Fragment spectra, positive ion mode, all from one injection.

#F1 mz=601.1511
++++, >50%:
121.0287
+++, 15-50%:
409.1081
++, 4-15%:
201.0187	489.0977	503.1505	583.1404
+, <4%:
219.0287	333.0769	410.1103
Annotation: Mass differences fit H2O to 583.1404. Ranked ion formulas (unconfirmed): C24H29N2O16+ (score 0.36, explains 87%). Elutes at 5.4 min.

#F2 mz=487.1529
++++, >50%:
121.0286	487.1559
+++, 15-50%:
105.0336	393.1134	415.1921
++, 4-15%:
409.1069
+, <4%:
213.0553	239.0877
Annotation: Ion formula probably C32H23O5+. Elutes at 5.4 min.
Annotated peaks: 487.1559 C32H23O5+ (precursor); 409.1069 C26H17O5+ loss of C6H6; 393.1134 C26H17O4+ loss of C6H6O; 105.0336 C7H5O+

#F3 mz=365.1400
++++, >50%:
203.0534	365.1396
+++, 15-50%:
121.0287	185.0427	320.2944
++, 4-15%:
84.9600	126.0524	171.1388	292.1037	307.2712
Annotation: Small ions: 171.1388 C10H19O2+. Elutes at 5.4 min.

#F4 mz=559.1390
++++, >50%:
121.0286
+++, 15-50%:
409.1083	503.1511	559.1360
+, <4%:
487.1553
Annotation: Ranked ion formulas (unconfirmed): C34H23O8+ (score 0.21, explains 91%). Elutes at 5.5 min.

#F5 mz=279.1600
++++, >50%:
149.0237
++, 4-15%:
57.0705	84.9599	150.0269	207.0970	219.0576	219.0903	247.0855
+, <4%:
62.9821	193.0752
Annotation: Likely formula C16H22O4 ([M+H]+, ion C16H23O4+). Another ion of the same compound would help confirm this. Elutes at 5.5 min.
Annotated peaks: 149.0237 C8H5O3+ loss of C8H18O; 57.0705 C4H9+

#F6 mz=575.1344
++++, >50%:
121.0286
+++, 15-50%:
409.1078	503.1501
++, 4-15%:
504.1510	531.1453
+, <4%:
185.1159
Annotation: Ranked ion formulas (unconfirmed): C25H28NaO14+ (score 0.08, explains 96%). Elutes at 5.5 min.

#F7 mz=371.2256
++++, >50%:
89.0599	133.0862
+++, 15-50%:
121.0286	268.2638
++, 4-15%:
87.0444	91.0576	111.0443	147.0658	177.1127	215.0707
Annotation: Likely Octaethylene glycol, OCCOCCOCCOCCOCCOCCOCCOCCO or a close isomer (C16H34O9, [M+H]+). Likely class: Organooxygen compounds. Elutes at 5.5 min.
Annotated peaks: 177.1127 C8H17O4+ loss of C8H18O5; 147.0658 C6H11O4+; 133.0862 C6H13O3+; 111.0443 C6H7O2+; 89.0599 C4H9O2+; 87.0444 C4H7O2+
Candidates for C16H34O9 [M+H]+, with the chance of each: Octaethylene glycol, OCCOCCOCCOCCOCCOCCOCCOCCO, p=44%; something else, p=56%

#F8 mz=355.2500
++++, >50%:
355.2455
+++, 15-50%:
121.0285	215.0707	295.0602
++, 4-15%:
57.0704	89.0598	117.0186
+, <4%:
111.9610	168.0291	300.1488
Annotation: Small ions: 89.0598 C4H9O2+, 57.0704 C4H9+. Elutes at 5.5 min.

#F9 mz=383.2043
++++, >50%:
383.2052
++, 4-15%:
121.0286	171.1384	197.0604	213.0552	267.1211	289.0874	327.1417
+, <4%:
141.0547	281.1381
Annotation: Composition C18H32NaO7+; not identified further. Elutes at 5.5 min.
Annotated peaks: 383.2052 C18H32NaO7+ (precursor); 327.1417 C14H24NaO7+ loss of C4H8; 267.1211 C12H20NaO5+ loss of C6H12O2; 171.1384 C10H19O2+; 141.0547 C7H9O3+

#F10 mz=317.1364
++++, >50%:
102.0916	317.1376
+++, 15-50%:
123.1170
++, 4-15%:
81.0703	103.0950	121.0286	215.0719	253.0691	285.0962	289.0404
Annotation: Ion formula probably C16H22NaO5+. The call may need more than this one scan. Some main peaks are unassigned, so the spectrum may be mixed. Elutes at 5.5 min.

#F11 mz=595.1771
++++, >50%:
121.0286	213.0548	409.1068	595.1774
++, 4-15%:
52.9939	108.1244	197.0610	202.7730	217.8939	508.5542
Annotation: Ion formula probably C38H27O7+. Elutes at 5.5 min.
Annotated peaks: 595.1774 C38H27O7+ (precursor); 409.1068 C26H17O5+ loss of C12H10O2; 213.0548 C13H9O3+; 197.0610 C13H9O2+

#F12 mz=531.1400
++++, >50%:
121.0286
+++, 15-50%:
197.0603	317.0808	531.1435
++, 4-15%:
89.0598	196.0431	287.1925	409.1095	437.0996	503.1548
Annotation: Ranked ion formulas (unconfirmed): C19H33O13P2+ (score 0.18, explains 92%); C24H29NaO10P+ (score 0.14, explains 92%). Elutes at 5.6 min.

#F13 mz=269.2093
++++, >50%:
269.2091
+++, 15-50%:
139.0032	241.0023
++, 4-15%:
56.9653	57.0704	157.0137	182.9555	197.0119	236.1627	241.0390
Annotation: Small ions: 57.0704 C4H9+. Elutes at 5.6 min.

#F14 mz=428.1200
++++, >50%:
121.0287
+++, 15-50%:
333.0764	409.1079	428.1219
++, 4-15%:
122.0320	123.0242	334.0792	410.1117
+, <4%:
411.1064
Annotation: Ranked ion formulas (unconfirmed): C17H23N3O8P+ (score 0.16, explains 83%). Elutes at 5.6 min.

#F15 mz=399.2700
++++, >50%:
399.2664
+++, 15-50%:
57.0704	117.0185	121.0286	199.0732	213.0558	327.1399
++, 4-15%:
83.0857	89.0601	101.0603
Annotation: Small ions: 101.0603 C5H9O2+, 89.0601 C4H9O2+, 83.0857 C6H11+, 57.0704 C4H9+. Elutes at 5.6 min.

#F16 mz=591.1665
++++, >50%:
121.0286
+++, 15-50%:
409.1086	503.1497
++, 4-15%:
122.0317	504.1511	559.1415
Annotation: Ranked ion formulas (unconfirmed): C23H31N2O16+ (score 0.11, explains 97%). Elutes at 5.6 min.

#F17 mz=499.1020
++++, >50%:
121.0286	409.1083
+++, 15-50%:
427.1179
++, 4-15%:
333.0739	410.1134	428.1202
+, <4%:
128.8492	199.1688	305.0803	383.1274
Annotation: Likely formula C28H18O9 ([M+H]+, ion C28H19O9+). Elutes at 5.6 min.
Annotated peaks: 427.1179 C26H19O6+ loss of C2O3; 409.1083 C26H17O5+ loss of C2H2O4

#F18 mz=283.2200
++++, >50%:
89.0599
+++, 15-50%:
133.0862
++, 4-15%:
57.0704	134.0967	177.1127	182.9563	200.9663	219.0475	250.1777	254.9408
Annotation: No annotation. Elutes at 5.7 min.

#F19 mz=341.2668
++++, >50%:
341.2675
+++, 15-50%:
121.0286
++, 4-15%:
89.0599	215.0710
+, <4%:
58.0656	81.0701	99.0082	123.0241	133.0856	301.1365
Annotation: Small ions: 99.0082 C4H3O3+, 89.0599 C4H9O2+, 81.0701 C6H9+, 58.0656 C3H8N+. Elutes at 5.7 min.

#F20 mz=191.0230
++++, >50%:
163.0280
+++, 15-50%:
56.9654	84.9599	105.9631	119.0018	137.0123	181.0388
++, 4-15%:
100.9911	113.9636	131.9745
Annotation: Reads as calcium adduct ion (CaC5H11O5+). Elutes at 5.7 min.

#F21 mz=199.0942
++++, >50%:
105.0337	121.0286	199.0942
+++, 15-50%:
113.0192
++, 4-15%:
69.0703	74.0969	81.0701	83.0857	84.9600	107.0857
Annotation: Small ions: 83.0857 C6H11+, 69.0703 C5H9+. Elutes at 5.7 min.

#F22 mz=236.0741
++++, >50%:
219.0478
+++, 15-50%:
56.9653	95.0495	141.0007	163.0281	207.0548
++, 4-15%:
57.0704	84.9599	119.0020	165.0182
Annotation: [M+NH4]+ of C12H10O2S; a weak lead is Diphenylsulfone, O=S(=O)(c1ccccc1)c1ccccc1 or something close to it. Elutes at 5.7 min.
Annotated peaks: 219.0478 C12H11O2S+ loss of NH3; 141.0007 C6H5O2S+ loss of C6H9N; 95.0495 C6H7O+ loss of C6H7NOS; 57.0704 C4H9+ loss of C8H5NO2S
Candidates for C12H10O2S [M+NH4]+, with the chance of each: Diphenylsulfone, O=S(=O)(c1ccccc1)c1ccccc1, p=15%; something else, p=85%

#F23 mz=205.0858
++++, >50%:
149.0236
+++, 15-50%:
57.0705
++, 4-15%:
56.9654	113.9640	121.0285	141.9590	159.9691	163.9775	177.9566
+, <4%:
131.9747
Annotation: Likely formula C12H12O3 ([M+H]+, ion C12H13O3+). Elutes at 5.7 min.
Annotated peaks: 149.0236 C8H5O3+ loss of C4H8; 57.0705 C4H9+ loss of C8H4O3

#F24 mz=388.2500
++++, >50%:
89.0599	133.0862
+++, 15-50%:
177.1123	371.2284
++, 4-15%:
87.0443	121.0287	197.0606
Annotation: Small ions: 89.0599 C4H9O2+, 87.0443 C4H7O2+. Ranked ion formulas (unconfirmed): C20H38NO4S+ (score 0.13, explains 76%). Elutes at 5.8 min.

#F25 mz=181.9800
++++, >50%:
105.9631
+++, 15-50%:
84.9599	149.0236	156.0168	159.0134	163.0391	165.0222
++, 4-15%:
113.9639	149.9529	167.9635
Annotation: Reads as calcium adduct ion (CaC2H8NO4S+). Elutes at 5.8 min.

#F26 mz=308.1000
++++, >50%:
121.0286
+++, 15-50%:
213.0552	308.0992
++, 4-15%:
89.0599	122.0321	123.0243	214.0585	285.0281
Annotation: Likely formula C19H14O4 ([M+H]+, ion C19H15O4+). The selected precursor is its M+1 isotope peak. Elutes at 5.8 min.

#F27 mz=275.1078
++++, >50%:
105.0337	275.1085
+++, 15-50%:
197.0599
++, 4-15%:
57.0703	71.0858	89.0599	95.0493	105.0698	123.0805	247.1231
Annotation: Mass differences fit C6H6 to 197.0599. Small ions: 105.0698 C8H9+, 89.0599 C4H9O2+, 71.0858 C5H11+, 57.0703 C4H9+. Ranked ion formulas (unconfirmed): C19H15O2+ (score 0.24, explains 71%). Elutes at 5.8 min.

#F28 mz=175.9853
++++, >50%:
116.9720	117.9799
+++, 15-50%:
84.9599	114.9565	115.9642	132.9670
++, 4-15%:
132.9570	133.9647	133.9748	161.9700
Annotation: Reads as inorganic or metal-containing ion. Elutes at 5.8 min.

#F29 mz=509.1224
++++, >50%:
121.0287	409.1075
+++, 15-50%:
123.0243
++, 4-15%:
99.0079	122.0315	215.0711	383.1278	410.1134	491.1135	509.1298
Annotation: Mass differences fit H2O to 491.1135. Ranked ion formulas (unconfirmed): C22H25N2O10S+ (score 0.63, explains 91%). The first would be C22H24N2O10S as [M+H]+. Assuming C22H25N2O10S+: fragments: 491.1135 C22H23N2O9S+, 409.1075 C18H21N2O7S+, 99.0079 C4H3O3+. Elutes at 5.9 min.

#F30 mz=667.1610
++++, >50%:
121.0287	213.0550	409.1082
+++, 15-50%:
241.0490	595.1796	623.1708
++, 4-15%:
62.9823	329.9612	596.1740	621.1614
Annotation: Mass differences fit CO2 to 623.1708. Ranked ion formulas (unconfirmed): C20H37N4O17P2+ (score 0.19, explains 89%); C31H32NaO15+ (score 0.19, explains 89%). Elutes at 5.9 min.

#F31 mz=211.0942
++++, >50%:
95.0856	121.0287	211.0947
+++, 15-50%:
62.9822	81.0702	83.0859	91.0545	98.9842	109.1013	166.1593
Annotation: Ion formula probably C9H16NaO4+. The call may need more than this one scan. Elutes at 5.9 min.
Annotated peaks: 211.0947 C9H16NaO4+ (precursor); 109.1013 C8H13+ loss of CH3NaO4; 95.0856 C7H11+ loss of C2H5NaO4; 91.0545 C7H7+ loss of C2H9NaO4; 83.0859 C6H11+ loss of C3H5NaO4; 81.0702 C6H9+ loss of C3H7NaO4

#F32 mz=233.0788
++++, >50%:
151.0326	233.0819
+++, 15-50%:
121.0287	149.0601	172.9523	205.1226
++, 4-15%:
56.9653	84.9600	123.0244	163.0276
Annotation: No annotation. Elutes at 5.9 min.

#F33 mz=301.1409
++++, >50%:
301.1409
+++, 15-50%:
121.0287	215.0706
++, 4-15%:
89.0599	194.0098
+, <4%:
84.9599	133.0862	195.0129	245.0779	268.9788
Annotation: Likely formula C16H22O4 ([M+Na]+, ion C16H22NaO4+). Elutes at 6.0 min.
Annotated peaks: 301.1409 C16H22NaO4+ (precursor); 245.0779 C12H14NaO4+ loss of C4H8
Candidates for C16H22O4 [M+Na]+, with the chance of each: Dibutyl phthalate, CCCCOC(=O)c1ccccc1C(=O)OCCCC, p=22%; Diisobutyl phthalate, CC(C)COC(=O)c1ccccc1C(=O)OCC(C)C, p=4%; something else, p=74%

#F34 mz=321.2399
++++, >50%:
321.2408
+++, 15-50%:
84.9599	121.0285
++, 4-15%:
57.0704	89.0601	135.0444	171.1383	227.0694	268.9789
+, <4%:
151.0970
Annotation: Small ions: 89.0601 C4H9O2+, 57.0704 C4H9+. Elutes at 6.0 min.

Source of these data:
MS platform: Q Exactive
Sample: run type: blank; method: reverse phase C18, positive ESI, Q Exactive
Project: ABX 3D Mouse Plates 1-16
Keywords: 3DMouse
